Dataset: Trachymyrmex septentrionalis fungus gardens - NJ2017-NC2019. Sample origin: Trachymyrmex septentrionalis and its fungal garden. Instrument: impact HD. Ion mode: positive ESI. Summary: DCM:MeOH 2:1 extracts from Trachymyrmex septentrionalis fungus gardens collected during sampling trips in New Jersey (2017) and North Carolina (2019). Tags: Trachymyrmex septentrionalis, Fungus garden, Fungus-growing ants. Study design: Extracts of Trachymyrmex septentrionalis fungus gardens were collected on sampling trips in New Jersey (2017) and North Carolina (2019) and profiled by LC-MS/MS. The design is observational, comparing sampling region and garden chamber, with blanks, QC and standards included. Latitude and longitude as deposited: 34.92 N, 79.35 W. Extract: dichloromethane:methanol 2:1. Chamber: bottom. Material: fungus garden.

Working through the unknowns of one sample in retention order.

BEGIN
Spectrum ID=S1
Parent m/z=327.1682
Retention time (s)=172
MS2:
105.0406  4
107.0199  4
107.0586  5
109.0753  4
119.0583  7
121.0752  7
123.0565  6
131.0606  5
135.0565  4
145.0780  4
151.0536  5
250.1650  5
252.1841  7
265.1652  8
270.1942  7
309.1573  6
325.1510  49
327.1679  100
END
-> Mass differences fit H2O to 309.1573. Low-mass fragments fit 131.0606 C8H7N2+. No formula scored well. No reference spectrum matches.

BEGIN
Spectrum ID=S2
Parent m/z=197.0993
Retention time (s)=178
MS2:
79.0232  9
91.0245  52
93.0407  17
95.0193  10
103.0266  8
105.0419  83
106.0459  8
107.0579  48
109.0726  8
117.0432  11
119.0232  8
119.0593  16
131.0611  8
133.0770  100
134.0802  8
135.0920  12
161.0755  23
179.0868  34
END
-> Low-mass fragments fit 135.0920 C8H11N2+. No formula scored well. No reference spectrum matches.

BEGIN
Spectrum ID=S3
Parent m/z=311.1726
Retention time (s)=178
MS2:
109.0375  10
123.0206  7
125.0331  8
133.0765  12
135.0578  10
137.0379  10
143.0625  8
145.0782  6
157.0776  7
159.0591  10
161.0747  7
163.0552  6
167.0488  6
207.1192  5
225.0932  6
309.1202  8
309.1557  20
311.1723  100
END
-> No formula scored well. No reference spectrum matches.

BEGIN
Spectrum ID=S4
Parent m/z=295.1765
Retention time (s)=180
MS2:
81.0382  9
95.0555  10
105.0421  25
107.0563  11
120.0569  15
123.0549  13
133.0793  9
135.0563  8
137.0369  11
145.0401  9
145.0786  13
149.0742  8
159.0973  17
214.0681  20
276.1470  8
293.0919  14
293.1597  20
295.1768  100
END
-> Low-mass fragments fit 123.0549 C6H7N2O+. No formula scored well. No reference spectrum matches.

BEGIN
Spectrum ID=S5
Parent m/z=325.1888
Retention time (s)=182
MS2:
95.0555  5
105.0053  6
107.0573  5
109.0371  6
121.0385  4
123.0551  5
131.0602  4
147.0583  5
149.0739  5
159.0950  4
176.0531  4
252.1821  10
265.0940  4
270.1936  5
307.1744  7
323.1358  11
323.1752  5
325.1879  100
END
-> Low-mass fragments fit 131.0602 C8H7N2+, 123.0551 C6H7N2O+. No formula scored well. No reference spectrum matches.

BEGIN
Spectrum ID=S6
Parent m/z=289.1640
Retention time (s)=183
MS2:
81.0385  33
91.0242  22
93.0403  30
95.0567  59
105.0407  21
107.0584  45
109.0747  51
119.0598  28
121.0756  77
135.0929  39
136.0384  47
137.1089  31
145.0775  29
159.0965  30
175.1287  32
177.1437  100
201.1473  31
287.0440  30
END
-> Low-mass fragments fit 121.0756 C7H9N2+. No formula scored well. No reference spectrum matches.

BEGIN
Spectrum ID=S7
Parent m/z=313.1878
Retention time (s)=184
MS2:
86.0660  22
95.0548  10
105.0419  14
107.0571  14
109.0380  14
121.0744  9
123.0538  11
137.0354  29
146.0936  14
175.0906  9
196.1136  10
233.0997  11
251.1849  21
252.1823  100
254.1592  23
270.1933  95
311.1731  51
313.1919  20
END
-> No formula scored well. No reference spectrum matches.

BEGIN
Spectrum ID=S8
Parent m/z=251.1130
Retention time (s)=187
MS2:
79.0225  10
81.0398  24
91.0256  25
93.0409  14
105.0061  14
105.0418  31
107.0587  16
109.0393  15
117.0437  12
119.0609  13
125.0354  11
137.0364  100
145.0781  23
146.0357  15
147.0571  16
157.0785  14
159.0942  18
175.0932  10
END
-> Low-mass fragments fit 119.0609 C7H7N2+, 109.0393 C5H5N2O+. No formula scored well. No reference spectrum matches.

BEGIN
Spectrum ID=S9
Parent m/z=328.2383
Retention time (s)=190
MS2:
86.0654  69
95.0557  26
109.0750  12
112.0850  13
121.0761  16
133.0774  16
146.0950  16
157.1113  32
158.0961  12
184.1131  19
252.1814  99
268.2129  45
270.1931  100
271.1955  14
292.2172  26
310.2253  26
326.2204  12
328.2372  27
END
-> Mass differences fit 2 H2O to 292.2172. Low-mass fragments fit 158.0961 C11H12N+, 121.0761 C7H9N2+. No formula scored well. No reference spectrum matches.

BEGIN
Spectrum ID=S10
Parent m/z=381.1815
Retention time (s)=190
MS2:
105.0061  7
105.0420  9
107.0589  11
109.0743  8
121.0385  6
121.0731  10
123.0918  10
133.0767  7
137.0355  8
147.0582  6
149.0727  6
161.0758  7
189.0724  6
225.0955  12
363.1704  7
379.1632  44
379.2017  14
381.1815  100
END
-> Ion C22H25N2O4+, likely [M+H]+ of C22H24N2O4; structure open.

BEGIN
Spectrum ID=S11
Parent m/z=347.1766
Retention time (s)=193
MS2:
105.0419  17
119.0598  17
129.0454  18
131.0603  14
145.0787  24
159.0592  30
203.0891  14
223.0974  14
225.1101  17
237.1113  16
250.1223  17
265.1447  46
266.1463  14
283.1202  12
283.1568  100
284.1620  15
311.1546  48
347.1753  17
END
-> Ion formula probably C22H23N2O2+. This ion alone may not settle the call.

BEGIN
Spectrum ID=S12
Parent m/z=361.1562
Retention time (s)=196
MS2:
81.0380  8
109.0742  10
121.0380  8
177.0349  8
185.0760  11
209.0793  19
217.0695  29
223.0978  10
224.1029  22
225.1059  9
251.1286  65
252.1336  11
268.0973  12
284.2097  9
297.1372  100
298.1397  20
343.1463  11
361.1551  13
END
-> Ion C19H22FN2O4+, likely [M+H]+ of C19H21FN2O4; structure open. This scan alone may not settle the call. Confidence 0.80.
Candidates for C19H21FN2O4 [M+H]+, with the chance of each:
nadifloxacin, CC1CCc2c(N3CCC(O)CC3)c(F)cc3c(=O)c(C(=O)O)cn1c23 0.25
CC1C(=O)Cc2c(N3CCC(O)CC3)c(F)cc3c2N1C=CC3C(=O)O 0.05
something else 0.70
Peaks:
361.1551: precursor
297.1372: C15H20FNO4+•
251.1286: C14H19O4+
185.0760: C13H10F+
177.0349: C10H6FO2+

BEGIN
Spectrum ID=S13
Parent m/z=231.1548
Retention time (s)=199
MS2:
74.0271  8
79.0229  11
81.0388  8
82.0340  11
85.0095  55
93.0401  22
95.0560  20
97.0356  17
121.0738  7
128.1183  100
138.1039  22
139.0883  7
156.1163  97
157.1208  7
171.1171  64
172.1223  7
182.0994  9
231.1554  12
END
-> Low-mass fragments fit 128.1183 C6H14N3+. No formula scored well. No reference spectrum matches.

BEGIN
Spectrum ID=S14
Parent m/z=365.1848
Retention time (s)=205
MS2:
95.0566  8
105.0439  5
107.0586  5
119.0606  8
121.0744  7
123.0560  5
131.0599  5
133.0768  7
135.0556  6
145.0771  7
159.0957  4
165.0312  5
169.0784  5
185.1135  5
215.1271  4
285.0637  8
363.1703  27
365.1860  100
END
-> Low-mass fragments fit 131.0599 C8H7N2+, 119.0606 C7H7N2+. No formula scored well. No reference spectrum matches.

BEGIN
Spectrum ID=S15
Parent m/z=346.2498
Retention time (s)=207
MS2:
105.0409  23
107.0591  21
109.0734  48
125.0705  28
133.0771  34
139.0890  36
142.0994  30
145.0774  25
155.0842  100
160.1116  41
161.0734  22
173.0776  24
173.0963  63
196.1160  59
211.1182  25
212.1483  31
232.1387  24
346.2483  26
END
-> Low-mass fragments fit 160.1116 C11H14N+, 125.0705 C6H9N2O+. No formula scored well. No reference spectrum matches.

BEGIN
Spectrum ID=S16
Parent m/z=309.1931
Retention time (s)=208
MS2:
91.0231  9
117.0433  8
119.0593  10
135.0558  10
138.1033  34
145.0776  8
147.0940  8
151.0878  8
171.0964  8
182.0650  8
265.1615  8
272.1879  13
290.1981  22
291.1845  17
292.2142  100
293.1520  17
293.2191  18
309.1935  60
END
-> No formula scored well. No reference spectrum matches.

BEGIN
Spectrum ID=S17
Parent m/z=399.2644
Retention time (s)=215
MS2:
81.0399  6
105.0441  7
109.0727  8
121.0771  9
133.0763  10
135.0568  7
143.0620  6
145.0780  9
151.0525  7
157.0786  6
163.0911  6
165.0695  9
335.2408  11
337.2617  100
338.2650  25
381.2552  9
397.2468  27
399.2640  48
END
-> Ion formula probably C24H35N2O3+. This scan alone may not settle the call.

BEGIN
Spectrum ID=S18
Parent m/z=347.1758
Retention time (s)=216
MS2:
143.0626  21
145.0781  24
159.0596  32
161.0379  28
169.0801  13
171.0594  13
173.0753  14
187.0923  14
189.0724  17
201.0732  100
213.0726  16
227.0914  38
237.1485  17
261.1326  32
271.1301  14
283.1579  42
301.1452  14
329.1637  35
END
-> Ion formula probably C22H23N2O2+. This ion alone may not settle the call. Some main peaks are unassigned, so the spectrum may be mixed.

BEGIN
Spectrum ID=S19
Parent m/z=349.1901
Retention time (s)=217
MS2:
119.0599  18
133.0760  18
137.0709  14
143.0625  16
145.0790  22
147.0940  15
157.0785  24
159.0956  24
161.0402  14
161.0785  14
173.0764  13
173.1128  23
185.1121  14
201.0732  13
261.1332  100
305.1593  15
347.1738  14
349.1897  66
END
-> Low-mass fragments fit 137.0709 C7H9N2O+, 119.0599 C7H7N2+. No formula scored well. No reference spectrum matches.

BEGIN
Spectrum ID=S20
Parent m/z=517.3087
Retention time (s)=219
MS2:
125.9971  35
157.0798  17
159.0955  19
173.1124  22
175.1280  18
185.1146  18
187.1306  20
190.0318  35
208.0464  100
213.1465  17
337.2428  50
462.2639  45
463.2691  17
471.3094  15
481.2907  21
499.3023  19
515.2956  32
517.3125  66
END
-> No formula scored well. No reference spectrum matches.

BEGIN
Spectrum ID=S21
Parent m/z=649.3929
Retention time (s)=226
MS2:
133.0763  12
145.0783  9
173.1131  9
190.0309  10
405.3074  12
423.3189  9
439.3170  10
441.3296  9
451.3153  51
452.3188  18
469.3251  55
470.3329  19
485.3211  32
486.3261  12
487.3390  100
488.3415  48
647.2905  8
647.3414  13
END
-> Mass differences fit C6H10O5 to 487.3390. No formula scored well. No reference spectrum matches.

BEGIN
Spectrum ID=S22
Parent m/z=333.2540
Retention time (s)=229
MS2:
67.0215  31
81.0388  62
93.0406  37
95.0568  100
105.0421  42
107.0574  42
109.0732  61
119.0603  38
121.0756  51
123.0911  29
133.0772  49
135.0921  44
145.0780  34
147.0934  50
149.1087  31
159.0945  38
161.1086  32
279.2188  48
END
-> Low-mass fragments fit 135.0921 C8H11N2+, 121.0756 C7H9N2+, 119.0603 C7H7N2+. No formula scored well. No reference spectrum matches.

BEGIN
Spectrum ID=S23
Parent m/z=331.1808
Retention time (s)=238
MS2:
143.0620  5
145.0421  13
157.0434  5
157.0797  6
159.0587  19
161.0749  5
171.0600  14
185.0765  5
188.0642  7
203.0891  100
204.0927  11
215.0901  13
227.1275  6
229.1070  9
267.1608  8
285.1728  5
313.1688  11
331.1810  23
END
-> Mass differences fit H2O to 313.1688. Tentative formulas, best first: C14H27N4O3S+ 0.17. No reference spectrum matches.

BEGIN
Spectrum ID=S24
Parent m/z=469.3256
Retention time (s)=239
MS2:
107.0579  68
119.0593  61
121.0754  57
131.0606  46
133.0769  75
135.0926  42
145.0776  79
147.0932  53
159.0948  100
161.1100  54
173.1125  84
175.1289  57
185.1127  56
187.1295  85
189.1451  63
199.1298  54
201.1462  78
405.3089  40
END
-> Mass differences fit CH2O2 + H2O to 405.3089. Low-mass fragments fit 131.0606 C8H7N2+. No formula scored well. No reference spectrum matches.

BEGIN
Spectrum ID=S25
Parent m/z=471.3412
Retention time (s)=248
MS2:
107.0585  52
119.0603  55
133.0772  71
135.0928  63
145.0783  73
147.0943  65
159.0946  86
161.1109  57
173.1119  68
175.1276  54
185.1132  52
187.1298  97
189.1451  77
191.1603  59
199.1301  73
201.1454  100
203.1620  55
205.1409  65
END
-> Low-mass fragments fit 119.0603 C7H7N2+. No formula scored well. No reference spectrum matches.
